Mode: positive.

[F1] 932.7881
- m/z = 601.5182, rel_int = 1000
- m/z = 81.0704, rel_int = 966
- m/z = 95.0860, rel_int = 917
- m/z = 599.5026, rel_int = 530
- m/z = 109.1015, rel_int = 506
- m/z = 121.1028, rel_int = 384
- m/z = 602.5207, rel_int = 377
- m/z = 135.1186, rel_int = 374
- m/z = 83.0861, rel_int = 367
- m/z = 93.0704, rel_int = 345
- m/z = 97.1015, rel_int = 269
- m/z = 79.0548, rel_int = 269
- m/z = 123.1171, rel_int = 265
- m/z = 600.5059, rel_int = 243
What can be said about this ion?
Tentative composition C57H106NO8+. RT 6.7 min.
Peak assignments: m/z 79.0548 C6H7+ | m/z 81.0704 C6H9+ | m/z 83.0861 C6H11+ | m/z 93.0704 C7H9+ | m/z 95.0860 C7H11+ | m/z 97.1015 C7H13+ | m/z 109.1015 C8H13+ | m/z 123.1171 C9H15+ | m/z 599.5026 C39H67O4+ | m/z 601.5182 C39H69O4+

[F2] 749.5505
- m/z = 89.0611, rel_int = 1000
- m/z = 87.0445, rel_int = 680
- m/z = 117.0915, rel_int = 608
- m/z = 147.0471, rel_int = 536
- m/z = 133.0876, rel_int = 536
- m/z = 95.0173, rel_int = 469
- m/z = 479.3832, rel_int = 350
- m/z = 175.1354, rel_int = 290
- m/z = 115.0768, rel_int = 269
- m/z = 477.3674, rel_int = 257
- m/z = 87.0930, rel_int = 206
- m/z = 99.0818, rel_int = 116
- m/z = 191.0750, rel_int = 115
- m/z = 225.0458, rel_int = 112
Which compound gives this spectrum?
Low-mass fragments fit 117.0915 C6H13O2+, 87.0445 C4H7O2+. No confident formula. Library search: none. RT 6.3 min.

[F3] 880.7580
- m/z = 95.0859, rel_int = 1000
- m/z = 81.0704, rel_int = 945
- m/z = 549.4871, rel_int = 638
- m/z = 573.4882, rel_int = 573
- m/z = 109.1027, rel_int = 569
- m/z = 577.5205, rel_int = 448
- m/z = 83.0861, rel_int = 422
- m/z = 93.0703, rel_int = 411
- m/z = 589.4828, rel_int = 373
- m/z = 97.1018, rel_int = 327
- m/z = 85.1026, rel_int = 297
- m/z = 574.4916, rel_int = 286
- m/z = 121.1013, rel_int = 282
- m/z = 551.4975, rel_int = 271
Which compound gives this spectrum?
Ion C53H102NO8+, likely [M+NH4]+ of C53H98O8; structure open. RT 7.5 min.
Peak assignments: m/z 81.0704 C6H9+ | m/z 83.0861 C6H11+ | m/z 93.0703 C7H9+ | m/z 95.0859 C7H11+ | m/z 97.1018 C7H13+ | m/z 121.1013 C9H13+ | m/z 549.4871 C35H65O4+ | m/z 577.5205 C37H69O4+

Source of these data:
Listed for the study as a whole: Homo sapiens, environmental samples
Acquired on: Orbitrap (Q-Exactive)
Study design: Runs are organised into five groups on two plates, with blanks and QC runs.
Preparation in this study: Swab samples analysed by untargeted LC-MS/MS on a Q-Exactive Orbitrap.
Material: swab
